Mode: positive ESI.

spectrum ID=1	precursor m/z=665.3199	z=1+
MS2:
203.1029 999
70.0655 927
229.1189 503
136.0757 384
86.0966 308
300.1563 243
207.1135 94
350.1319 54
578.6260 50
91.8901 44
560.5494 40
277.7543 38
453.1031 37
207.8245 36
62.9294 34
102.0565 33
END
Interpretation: Ranked ion formulas (unconfirmed): C38H46N2NaO7+ (score 0.09, explains 70%). Small ions: 136.0757 C8H10NO+, 86.0966 C5H12N+, 70.0655 C4H8N+. Retention 3.3 min.

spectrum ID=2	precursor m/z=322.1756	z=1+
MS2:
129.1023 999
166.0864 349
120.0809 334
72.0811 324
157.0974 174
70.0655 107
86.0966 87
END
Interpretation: [M+H]+ of C16H23N3O4; a weak lead is Val-Gly-Phe, CC(C)C(N)C(=O)NCC(=O)NC(Cc1ccccc1)C(=O)O or something close to it. Estimated probability 0.68. Retention 3.3 min.
Possible structures for C16H23N3O4 [M+H]+ (probability): 0.68 Val-Gly-Phe, CC(C)C(N)C(=O)NCC(=O)NC(Cc1ccccc1)C(=O)O; 0.32 something else
Peak assignments: 70.0655 C4H8N+; 72.0811 C4H10N+; 86.0966 C5H12N+; 120.0809 C8H10N+; 129.1023 C6H13N2O+; 157.0974 C7H13N2O2+; 166.0864 C9H12NO2+

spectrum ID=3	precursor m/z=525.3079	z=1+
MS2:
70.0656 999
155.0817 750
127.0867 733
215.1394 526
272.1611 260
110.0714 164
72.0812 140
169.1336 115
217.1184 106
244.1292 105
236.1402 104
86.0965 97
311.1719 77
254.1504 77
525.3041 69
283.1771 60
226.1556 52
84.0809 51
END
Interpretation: Ranked ion formulas (unconfirmed): C29H41N4O5+ (score 0.26, explains 98%). Small ions: 169.1336 C9H17N2O+, 155.0817 C7H11N2O2+, 127.0867 C6H11N2O+, 110.0714 C5H8N3+, 86.0965 C5H12N+, 84.0809 C5H10N+, 72.0812 C4H10N+, 70.0656 C4H8N+. Retention 3.3 min.

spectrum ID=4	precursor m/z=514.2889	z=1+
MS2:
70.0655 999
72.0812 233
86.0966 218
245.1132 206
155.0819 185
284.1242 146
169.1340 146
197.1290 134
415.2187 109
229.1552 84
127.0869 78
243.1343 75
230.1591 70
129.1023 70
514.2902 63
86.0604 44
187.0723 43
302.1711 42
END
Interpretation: Ion C23H40N5O8+, likely [M+H]+ of C23H39N5O8; structure open. A better scan would help confirm this. Estimated probability 0.89. Retention 3.4 min.
Possible structures for C23H39N5O8 [M+H]+ (probability): 0.07 CC(C)CC(NC(=O)C(CCC(=O)O)NC(=O)CNC(=O)C1CCCN1C(=O)C(N)C(C)C)C(=O)O (in silico); 0.03 CCC(C)C(NC(=O)C(CCC(=O)O)NC(=O)CNC(=O)C1CCCN1C(=O)C(N)C(C)C)C(=O)O (in silico); 0.90 something else
Peak assignments: 70.0655 C4H8N+; 72.0812 C4H10N+; 86.0604 C4H8NO+; 86.0966 C5H12N+; 127.0869 C6H11N2O+; 129.1023 C6H13N2O+; 155.0819 C7H11N2O2+; 169.1340 C9H17N2O+; 187.0723 C7H11N2O4+; 197.1290 C10H17N2O2+; 229.1552 C11H21N2O3+; 243.1343 C11H19N2O4+; 245.1132 C10H17N2O5+; 284.1242 C12H18N3O5+; 302.1711 C13H24N3O5+; 415.2187 C18H31N4O7+ (C5H9NO lost); 514.2902 C23H40N5O8+ precursor

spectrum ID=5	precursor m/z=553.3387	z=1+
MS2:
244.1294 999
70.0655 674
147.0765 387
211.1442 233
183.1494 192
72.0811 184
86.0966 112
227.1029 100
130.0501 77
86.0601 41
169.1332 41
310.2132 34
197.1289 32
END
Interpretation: Ranked ion formulas (unconfirmed): C31H45N4O5+ (score 0.26, explains 98%). Small ions: 147.0765 C5H11N2O3+, 130.0501 C5H8NO3+, 86.0966 C5H12N+, 72.0811 C4H10N+, 70.0655 C4H8N+. Retention 3.4 min.

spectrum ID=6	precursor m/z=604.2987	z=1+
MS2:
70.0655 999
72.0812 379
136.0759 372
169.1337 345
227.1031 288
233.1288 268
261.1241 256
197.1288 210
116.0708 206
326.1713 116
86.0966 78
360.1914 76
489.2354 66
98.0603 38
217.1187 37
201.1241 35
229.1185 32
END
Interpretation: [M+H]+ of C29H41N5O9; probably beta-casochemotide-1, CC(C)C(NC(=O)C1CCCN1C(=O)C(N)Cc1ccc(O)cc1)C(=O)NC(CCC(=O)O)C(=O)N1CCCC1C(=O)O or a near isomer. Estimated probability 0.77. Retention 3.3 min.
Possible structures for C29H41N5O9 [M+H]+ (probability): 0.77 beta-casochemotide-1, CC(C)C(NC(=O)C1CCCN1C(=O)C(N)Cc1ccc(O)cc1)C(=O)NC(CCC(=O)O)C(=O)N1CCCC1C(=O)O; 0.23 something else
Peak assignments: 70.0655 C4H8N+; 72.0812 C4H10N+; 86.0966 C5H12N+; 116.0708 C5H10NO2+; 136.0759 C8H10NO+; 169.1337 C9H17N2O+; 197.1288 C10H17N2O2+; 227.1031 C10H15N2O4+; 233.1288 C13H17N2O2+; 261.1241 C14H17N2O3+; 326.1713 C15H24N3O5+; 360.1914 C19H26N3O4+; 489.2354 C24H33N4O7+

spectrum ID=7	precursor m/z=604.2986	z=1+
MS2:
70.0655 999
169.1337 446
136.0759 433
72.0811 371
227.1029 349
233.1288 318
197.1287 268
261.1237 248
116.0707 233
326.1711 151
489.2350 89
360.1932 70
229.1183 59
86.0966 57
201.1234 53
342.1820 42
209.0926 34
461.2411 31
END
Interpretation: [M+H]+ of C29H41N5O9; probably beta-casochemotide-1, CC(C)C(NC(=O)C1CCCN1C(=O)C(N)Cc1ccc(O)cc1)C(=O)NC(CCC(=O)O)C(=O)N1CCCC1C(=O)O or a near isomer. Estimated probability 0.77. Retention 3.4 min.
Possible structures for C29H41N5O9 [M+H]+ (probability): 0.77 beta-casochemotide-1, CC(C)C(NC(=O)C1CCCN1C(=O)C(N)Cc1ccc(O)cc1)C(=O)NC(CCC(=O)O)C(=O)N1CCCC1C(=O)O; 0.23 something else
Peak assignments: 70.0655 C4H8N+; 72.0811 C4H10N+; 86.0966 C5H12N+; 116.0707 C5H10NO2+; 136.0759 C8H10NO+; 169.1337 C9H17N2O+; 197.1287 C10H17N2O2+; 201.1234 C9H17N2O3+; 227.1029 C10H15N2O4+; 229.1183 C10H17N2O4+; 233.1288 C13H17N2O2+; 261.1237 C14H17N2O3+; 326.1711 C15H24N3O5+; 342.1820 C19H24N3O3+; 489.2350 C24H33N4O7+

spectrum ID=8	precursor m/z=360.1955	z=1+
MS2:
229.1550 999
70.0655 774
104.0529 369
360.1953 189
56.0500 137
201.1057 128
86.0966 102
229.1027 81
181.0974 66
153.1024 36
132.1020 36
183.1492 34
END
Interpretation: Ion C16H30N3O4S+, likely [M+H]+ of C16H29N3O4S; structure open. Class: Carboxylic acids and derivatives. Estimated probability 0.90. Retention 3.3 min.
Possible structures for C16H29N3O4S [M+H]+ (probability): 0.20 Met-Pro-Leu, CSCCC(N)C(=O)N1CCCC1C(=O)NC(CC(C)C)C(=O)O; 0.17 Met-Pro-Ile, CCC(C)C(NC(=O)C1CCCN1C(=O)C(N)CCSC)C(=O)O; 0.63 something else
Peak assignments: 56.0500 C3H6N+; 70.0655 C4H8N+; 86.0966 C5H12N+; 104.0529 C4H10NS+; 181.0974 C9H13N2O2+; 201.1057 C9H17N2OS+; 229.1550 C11H21N2O3+; 360.1953 C16H30N3O4S+ precursor

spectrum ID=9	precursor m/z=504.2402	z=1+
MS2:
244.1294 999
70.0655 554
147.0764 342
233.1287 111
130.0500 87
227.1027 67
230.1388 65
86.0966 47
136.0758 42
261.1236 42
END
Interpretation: Ranked ion formulas (unconfirmed): C18H38N3O13+ (score 0.64, explains 95%). Assuming C18H38N3O13+: fragment formulas: 261.1236 C14H17N2O3+, 244.1294 C10H18N3O4+, 233.1287 C13H17N2O2+, 230.1388 C11H20NO4+, 227.1027 C10H15N2O4+, 147.0764 C5H11N2O3+, 136.0758 C8H10NO+, 130.0500 C5H8NO3+, 86.0966 C5H12N+, 70.0655 C4H8N+. Retention 3.4 min.

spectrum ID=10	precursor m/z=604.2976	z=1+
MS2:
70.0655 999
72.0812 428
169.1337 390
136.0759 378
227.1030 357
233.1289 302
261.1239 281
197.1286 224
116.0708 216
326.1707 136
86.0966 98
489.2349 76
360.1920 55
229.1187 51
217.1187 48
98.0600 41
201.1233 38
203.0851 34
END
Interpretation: [M+H]+ of C29H41N5O9; probably beta-casochemotide-1, CC(C)C(NC(=O)C1CCCN1C(=O)C(N)Cc1ccc(O)cc1)C(=O)NC(CCC(=O)O)C(=O)N1CCCC1C(=O)O or a near isomer. Estimated probability 0.77. Retention 3.2 min.
Possible structures for C29H41N5O9 [M+H]+ (probability): 0.77 beta-casochemotide-1, CC(C)C(NC(=O)C1CCCN1C(=O)C(N)Cc1ccc(O)cc1)C(=O)NC(CCC(=O)O)C(=O)N1CCCC1C(=O)O; 0.23 something else
Peak assignments: 70.0655 C4H8N+; 72.0812 C4H10N+; 86.0966 C5H12N+; 98.0600 C5H8NO+; 116.0708 C5H10NO2+; 136.0759 C8H10NO+; 169.1337 C9H17N2O+; 197.1286 C10H17N2O2+; 217.1187 C9H17N2O4+; 227.1030 C10H15N2O4+; 229.1187 C10H17N2O4+; 233.1289 C13H17N2O2+; 261.1239 C14H17N2O3+; 326.1707 C15H24N3O5+; 360.1920 C19H26N3O4+; 489.2349 C24H33N4O7+

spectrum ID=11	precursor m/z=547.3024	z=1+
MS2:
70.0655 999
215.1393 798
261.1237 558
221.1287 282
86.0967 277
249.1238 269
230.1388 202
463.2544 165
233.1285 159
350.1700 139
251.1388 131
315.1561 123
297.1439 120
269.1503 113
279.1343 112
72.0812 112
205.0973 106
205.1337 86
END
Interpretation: Ranked ion formulas (unconfirmed): C29H43N2O8+ (score 0.69, explains 96%). Assuming C29H43N2O8+: fragments: 315.1561 C14H23N2O6+, 297.1439 C14H21N2O5+, 279.1343 C14H19N2O4+, 269.1503 C13H21N2O4+, 261.1237 C14H17N2O3+, 251.1388 C13H19N2O3+, 249.1238 C13H17N2O3+, 233.1285 C13H17N2O2+, 230.1388 C11H20NO4+, 221.1287 C12H17N2O2+, 215.1393 C10H19N2O3+, 205.1337 C12H17N2O+, 205.0973 C11H13N2O2+, 86.0967 C5H12N+, 72.0812 C4H10N+, 70.0655 C4H8N+. Retention 3.4 min.

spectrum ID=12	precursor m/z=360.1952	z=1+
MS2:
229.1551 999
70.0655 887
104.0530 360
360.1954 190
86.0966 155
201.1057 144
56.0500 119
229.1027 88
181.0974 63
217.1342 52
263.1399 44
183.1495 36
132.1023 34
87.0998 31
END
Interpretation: Ion C16H30N3O4S+, likely [M+H]+ of C16H29N3O4S; structure open. Estimated probability 0.90. Retention 3.2 min.
Possible structures for C16H29N3O4S [M+H]+ (probability): 0.20 Met-Pro-Leu, CSCCC(N)C(=O)N1CCCC1C(=O)NC(CC(C)C)C(=O)O; 0.17 Met-Pro-Ile, CCC(C)C(NC(=O)C1CCCN1C(=O)C(N)CCSC)C(=O)O; 0.63 something else
Peak assignments: 56.0500 C3H6N+; 70.0655 C4H8N+; 86.0966 C5H12N+; 104.0530 C4H10NS+; 181.0974 C9H13N2O2+; 201.1057 C9H17N2OS+; 217.1342 C13H17N2O+; 229.1551 C11H21N2O3+; 263.1399 C14H19N2O3+ (C2H11NOS lost); 360.1954 C16H30N3O4S+ precursor

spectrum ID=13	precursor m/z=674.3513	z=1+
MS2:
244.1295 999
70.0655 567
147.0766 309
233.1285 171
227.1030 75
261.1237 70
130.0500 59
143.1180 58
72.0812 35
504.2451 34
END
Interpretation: [M+H]+ of C32H47N7O9; a weak lead is CC(N)C(=O)NC(C(=O)N1CCCC1C(=O)NC(Cc1ccc(O)cc1)C(=O)N1CCCC1C(=O)NC(CCC(N)=O)C(=O)O)C(C)C or something close to it. Class: Carboxylic acids and derivatives. Estimated probability 0.56. Retention 3.3 min.
Possible structures for C32H47N7O9 [M+H]+ (probability): 0.56 CC(N)C(=O)NC(C(=O)N1CCCC1C(=O)NC(Cc1ccc(O)cc1)C(=O)N1CCCC1C(=O)NC(CCC(N)=O)C(=O)O)C(C)C; 0.44 something else
Peak assignments: 70.0655 C4H8N+; 130.0500 C5H8NO3+; 143.1180 C7H15N2O+; 147.0766 C5H11N2O3+; 227.1030 C10H15N2O4+; 233.1285 C13H17N2O2+; 244.1295 C10H18N3O4+; 261.1237 C14H17N2O3+

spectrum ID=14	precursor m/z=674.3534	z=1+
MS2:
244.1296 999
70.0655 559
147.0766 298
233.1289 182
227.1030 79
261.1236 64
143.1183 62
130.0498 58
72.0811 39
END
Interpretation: [M+H]+ of C32H47N7O9; a weak lead is CC(N)C(=O)NC(C(=O)N1CCCC1C(=O)NC(Cc1ccc(O)cc1)C(=O)N1CCCC1C(=O)NC(CCC(N)=O)C(=O)O)C(C)C or something close to it. Class: Carboxylic acids and derivatives. Estimated probability 0.56. Retention 3.3 min.
Possible structures for C32H47N7O9 [M+H]+ (probability): 0.56 CC(N)C(=O)NC(C(=O)N1CCCC1C(=O)NC(Cc1ccc(O)cc1)C(=O)N1CCCC1C(=O)NC(CCC(N)=O)C(=O)O)C(C)C; 0.44 something else
Peak assignments: 70.0655 C4H8N+; 130.0498 C5H8NO3+; 143.1183 C7H15N2O+; 147.0766 C5H11N2O3+; 227.1030 C10H15N2O4+; 233.1289 C13H17N2O2+; 244.1296 C10H18N3O4+; 261.1236 C14H17N2O3+

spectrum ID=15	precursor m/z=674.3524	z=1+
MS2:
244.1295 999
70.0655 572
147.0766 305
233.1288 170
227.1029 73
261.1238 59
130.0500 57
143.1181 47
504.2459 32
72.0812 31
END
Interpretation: [M+H]+ of C32H47N7O9; a weak lead is CC(N)C(=O)NC(C(=O)N1CCCC1C(=O)NC(Cc1ccc(O)cc1)C(=O)N1CCCC1C(=O)NC(CCC(N)=O)C(=O)O)C(C)C or something close to it. Class: Carboxylic acids and derivatives. Estimated probability 0.56. Retention 3.4 min.
Possible structures for C32H47N7O9 [M+H]+ (probability): 0.56 CC(N)C(=O)NC(C(=O)N1CCCC1C(=O)NC(Cc1ccc(O)cc1)C(=O)N1CCCC1C(=O)NC(CCC(N)=O)C(=O)O)C(C)C; 0.44 something else
Peak assignments: 70.0655 C4H8N+; 130.0500 C5H8NO3+; 143.1181 C7H15N2O+; 147.0766 C5H11N2O3+; 227.1029 C10H15N2O4+; 233.1288 C13H17N2O2+; 244.1295 C10H18N3O4+; 261.1238 C14H17N2O3+

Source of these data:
MS platform: Q Exactive
Preparation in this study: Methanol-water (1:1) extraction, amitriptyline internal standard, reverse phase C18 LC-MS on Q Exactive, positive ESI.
Sample: method: C18 reverse phase, positive ESI, Q Exactive; setting: anaerobic; medium: diluted BHI; time: 6 h; treatment: IQ; extract: methanol-water (1:1); run type: medium control
Study: Bacteroides thetaiotaomicron
Keywords: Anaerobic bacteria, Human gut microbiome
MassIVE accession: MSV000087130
